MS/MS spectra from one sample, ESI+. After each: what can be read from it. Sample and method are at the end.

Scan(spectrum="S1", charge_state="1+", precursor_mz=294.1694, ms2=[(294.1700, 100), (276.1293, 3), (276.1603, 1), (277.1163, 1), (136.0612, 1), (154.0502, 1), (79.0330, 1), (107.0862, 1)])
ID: Small ions: 154.0502 C7H8NO3+, 107.0862 C8H11+. No confident formula. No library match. Retention time: 2.1 min.

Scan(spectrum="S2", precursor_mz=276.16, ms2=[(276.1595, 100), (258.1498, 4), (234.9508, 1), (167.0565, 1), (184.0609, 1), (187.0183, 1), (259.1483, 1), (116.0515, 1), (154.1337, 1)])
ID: Small ions: 154.1337 C8H16N3+. No confident formula. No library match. Retention time: 2.1 min.

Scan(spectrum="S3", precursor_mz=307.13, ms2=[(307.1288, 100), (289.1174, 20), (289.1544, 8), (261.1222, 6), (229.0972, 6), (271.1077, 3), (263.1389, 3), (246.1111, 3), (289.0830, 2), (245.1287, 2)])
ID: No confident formula. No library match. Retention time: 2.1 min.

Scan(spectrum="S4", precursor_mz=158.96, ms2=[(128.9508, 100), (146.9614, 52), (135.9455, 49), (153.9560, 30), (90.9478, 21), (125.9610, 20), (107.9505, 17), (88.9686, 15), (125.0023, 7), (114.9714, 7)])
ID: Reads as inorganic or metal-containing ion. Confidence 0.80. Retention time: 2.1 min.

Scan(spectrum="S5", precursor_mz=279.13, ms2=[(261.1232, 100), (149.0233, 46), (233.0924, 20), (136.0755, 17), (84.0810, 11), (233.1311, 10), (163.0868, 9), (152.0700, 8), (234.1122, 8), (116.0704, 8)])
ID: Small ions: 136.0755 C8H10NO+, 116.0704 C5H10NO2+, 84.0810 C5H10N+. No confident formula. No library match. Retention time: 2.2 min.

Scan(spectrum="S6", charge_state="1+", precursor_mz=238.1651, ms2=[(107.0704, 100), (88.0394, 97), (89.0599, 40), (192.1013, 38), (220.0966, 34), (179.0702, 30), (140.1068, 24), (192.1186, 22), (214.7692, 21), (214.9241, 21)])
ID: Small ions: 107.0704 C4H11O3+, 89.0599 C4H9O2+. No confident formula. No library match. Retention time: 2.2 min.

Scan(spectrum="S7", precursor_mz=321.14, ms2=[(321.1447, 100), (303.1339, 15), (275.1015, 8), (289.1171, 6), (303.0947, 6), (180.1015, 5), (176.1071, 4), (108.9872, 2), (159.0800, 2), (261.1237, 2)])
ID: No confident formula. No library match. Retention time: 2.2 min.

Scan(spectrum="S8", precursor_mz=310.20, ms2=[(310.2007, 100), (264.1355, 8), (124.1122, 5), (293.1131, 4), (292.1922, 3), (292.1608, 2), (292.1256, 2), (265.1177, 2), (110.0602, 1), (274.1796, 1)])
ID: Small ions: 124.1122 C8H14N+, 110.0602 C6H8NO+. No confident formula. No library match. Retention time: 2.2 min.

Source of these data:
Source given for the study: environmental samples
Mass spectrometer: Q Exactive
Material: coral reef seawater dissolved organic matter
Setting: coral reef
Extract: PPL solid phase extraction
Data set: Coral Reef DOM - HRAMP
